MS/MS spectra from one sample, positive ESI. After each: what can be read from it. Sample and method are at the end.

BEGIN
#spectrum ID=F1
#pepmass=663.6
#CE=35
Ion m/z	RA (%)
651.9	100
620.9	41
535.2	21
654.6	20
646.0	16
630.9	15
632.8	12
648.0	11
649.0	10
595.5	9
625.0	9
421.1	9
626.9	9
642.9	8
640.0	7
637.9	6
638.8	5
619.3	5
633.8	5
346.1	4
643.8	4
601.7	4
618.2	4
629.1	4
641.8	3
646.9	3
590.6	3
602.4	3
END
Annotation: Reads as multiply charged ion. Another ion of the same compound would help confirm this. Estimated probability 0.90. The spectrum may be mixed. Elutes at 27.6 min.

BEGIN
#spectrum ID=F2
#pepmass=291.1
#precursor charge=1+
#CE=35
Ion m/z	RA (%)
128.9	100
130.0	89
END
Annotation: Tentative composition C12H19O8+. This spectrum alone may not be enough to confirm it. Elutes at 31.2 min.

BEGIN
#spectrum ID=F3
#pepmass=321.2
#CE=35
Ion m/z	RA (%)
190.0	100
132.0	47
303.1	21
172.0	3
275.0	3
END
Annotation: Tentative composition C13H25N2O7+. This spectrum alone may not be enough to confirm it. Elutes at 22.8 min.

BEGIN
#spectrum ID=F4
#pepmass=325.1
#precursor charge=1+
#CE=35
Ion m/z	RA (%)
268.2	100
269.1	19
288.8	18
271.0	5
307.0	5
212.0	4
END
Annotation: Tentative composition C12H21O10+. This spectrum alone may not be enough to confirm it. Elutes at 22.6 min.

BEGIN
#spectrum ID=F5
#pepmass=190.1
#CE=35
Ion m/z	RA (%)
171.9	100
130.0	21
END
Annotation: Tentative composition C7H12NO5+. This spectrum alone may not be enough to confirm it. Elutes at 23.7 min.

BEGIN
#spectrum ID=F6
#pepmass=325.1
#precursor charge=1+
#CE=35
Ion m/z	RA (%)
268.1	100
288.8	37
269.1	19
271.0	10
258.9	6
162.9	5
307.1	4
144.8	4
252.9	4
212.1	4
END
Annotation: Tentative composition C12H21O10+. This spectrum alone may not be enough to confirm it. Elutes at 30.3 min.

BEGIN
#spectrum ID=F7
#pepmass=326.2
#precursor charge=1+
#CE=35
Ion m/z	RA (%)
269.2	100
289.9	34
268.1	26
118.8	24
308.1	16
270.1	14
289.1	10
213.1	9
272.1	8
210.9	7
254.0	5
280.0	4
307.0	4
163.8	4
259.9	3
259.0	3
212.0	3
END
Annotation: Tentative composition C13H28NO8+. This spectrum alone may not be enough to confirm it. Elutes at 30.3 min.

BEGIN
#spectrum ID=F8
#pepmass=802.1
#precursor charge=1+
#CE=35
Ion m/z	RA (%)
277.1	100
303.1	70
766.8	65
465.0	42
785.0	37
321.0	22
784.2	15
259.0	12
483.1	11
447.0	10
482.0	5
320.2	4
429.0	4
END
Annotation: Tentative composition C34H28NO22+. This spectrum alone may not be enough to confirm it. Elutes at 31.9 min.

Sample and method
Organisms in the study include: Daucus carota, Capsicum annuum, Malus pumila, Brassica oleracea var. italica
Mass spectrometer: LTQ-FT (Thermo Fisher Scientific)
Sample metadata: isolate: KDRI2022_SE62_KP015; tissue: fruit; organism: Fragaria x ananassa
Project: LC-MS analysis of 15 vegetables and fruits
